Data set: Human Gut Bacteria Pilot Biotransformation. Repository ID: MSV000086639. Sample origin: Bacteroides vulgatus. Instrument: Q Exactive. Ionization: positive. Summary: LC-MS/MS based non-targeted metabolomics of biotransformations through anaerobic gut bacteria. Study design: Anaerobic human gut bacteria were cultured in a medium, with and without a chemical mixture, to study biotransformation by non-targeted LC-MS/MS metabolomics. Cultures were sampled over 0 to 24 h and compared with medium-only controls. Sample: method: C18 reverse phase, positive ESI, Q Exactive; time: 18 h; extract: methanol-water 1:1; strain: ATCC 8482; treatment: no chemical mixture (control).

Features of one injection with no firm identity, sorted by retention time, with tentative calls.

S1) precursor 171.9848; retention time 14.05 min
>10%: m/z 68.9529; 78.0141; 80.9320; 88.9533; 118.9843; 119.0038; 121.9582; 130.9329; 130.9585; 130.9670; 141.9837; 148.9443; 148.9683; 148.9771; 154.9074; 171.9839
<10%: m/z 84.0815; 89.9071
Reads as inorganic or metal-containing ion. (p = 0.65)

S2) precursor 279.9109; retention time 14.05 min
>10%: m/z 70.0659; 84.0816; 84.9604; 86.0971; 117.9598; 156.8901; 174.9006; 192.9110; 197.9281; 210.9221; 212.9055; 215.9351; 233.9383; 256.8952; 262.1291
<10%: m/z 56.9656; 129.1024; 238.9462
Reads as inorganic or metal-containing ion. (p = 0.65)

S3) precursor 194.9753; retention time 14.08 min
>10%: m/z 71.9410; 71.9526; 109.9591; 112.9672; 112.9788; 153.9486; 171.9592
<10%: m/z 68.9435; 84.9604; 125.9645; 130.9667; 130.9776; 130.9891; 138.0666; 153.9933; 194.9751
Reads as inorganic or metal-containing ion. (p = 0.80)
